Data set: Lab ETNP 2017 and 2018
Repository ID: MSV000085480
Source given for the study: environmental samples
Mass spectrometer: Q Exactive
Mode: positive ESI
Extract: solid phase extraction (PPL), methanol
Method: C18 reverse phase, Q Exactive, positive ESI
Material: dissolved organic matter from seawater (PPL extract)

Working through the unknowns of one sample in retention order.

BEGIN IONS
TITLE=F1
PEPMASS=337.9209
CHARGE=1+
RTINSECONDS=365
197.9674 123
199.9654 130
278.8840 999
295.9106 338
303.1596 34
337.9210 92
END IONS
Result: Losses from the precursor: C2H2O to 295.9106.

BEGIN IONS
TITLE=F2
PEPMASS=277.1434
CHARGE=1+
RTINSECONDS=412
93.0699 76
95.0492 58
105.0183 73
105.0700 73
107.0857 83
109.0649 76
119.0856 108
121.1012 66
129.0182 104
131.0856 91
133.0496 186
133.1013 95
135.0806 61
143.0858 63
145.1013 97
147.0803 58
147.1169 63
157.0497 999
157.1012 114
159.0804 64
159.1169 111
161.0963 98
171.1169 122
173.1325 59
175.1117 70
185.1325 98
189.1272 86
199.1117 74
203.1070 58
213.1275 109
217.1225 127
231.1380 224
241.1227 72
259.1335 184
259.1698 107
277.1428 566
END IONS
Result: Ion formula C16H21O4+; adduct and structure open. This scan alone may not settle the call.

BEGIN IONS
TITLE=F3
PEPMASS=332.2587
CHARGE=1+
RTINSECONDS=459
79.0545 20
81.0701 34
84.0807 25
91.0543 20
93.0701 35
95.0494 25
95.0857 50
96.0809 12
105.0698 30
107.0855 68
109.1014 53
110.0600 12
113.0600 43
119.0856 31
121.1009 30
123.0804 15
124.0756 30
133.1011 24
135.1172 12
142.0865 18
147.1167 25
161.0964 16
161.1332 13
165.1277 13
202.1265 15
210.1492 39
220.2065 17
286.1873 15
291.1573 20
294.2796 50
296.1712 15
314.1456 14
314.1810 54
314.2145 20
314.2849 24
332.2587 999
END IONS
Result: Fragments: 113.0600 C6H9O2+, 109.1014 C8H13+, 107.0855 C8H11+, 95.0857 C7H11+. Ion C21H34NO2+, likely [M+H]+ of C21H33NO2; structure open.

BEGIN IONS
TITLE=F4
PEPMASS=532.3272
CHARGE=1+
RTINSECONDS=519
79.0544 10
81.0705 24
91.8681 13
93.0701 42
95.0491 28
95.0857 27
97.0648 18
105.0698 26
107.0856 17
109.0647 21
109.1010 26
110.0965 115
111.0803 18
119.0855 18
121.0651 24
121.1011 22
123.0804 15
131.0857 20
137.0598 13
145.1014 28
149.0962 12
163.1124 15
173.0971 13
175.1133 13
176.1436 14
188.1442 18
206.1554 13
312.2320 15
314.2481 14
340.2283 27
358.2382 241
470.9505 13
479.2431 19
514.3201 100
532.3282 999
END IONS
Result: Peaks explained: 358.2382 C22H32NO3+, 110.0965 C7H12N+. Ion formula probably C30H46NO7+.

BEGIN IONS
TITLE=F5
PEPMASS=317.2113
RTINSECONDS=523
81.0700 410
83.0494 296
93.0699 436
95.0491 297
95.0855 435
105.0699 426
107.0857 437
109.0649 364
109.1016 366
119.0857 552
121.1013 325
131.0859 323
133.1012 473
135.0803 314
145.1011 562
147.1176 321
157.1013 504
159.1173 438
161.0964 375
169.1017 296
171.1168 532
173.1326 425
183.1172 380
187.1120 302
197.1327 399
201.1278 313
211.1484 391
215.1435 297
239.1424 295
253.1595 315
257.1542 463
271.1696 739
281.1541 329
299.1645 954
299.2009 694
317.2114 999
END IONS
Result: Assigned ions: 299.2009 C20H27O2+, 271.1696 C18H23O2+, 171.1168 C13H15+, 119.0857 C9H11+. Ion formula C20H29O3+; adduct and structure open.

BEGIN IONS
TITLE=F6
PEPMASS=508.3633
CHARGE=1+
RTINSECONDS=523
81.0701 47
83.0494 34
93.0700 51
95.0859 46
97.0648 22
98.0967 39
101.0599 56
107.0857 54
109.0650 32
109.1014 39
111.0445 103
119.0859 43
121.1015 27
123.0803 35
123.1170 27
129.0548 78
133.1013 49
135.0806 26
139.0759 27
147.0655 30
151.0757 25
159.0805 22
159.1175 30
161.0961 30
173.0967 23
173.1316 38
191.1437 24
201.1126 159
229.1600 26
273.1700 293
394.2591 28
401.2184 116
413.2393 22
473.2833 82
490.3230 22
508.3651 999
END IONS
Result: Small ions: 129.0548 C6H9O3+, 111.0445 C6H7O2+, 101.0599 C5H9O2+.

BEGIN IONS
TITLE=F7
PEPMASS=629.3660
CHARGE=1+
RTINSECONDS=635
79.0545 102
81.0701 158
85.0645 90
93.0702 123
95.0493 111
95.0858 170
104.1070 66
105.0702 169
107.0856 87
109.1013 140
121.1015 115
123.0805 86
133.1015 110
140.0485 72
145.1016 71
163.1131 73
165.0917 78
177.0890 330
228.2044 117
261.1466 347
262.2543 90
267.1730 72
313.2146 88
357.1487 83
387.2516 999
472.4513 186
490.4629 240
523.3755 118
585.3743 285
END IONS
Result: Candidate ion formulas, none certain: C34H54NaO9+ 0.19. Small ions: 105.0702 C8H9+, 95.0858 C7H11+, 81.0701 C6H9+.

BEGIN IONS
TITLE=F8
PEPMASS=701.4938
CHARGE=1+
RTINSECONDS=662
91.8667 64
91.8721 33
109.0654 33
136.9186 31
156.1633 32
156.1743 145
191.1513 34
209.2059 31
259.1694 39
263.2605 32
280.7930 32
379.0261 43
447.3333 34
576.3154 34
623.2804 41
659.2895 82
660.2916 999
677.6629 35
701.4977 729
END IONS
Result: Ion formula C36H66N6NaO6+; adduct and structure open. Another ion of the same compound would help confirm this. Some main peaks are unassigned, so the spectrum may be mixed.

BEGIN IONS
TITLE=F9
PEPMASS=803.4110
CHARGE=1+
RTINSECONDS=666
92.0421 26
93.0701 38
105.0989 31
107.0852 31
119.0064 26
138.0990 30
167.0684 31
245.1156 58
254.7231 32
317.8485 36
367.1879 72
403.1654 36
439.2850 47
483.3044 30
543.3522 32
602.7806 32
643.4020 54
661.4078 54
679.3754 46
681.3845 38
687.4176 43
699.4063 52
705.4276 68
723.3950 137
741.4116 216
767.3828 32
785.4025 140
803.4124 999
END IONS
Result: Losses from the precursor: H2O to 785.4025. Small ions: 107.0852 C8H11+, 93.0701 C7H9+.
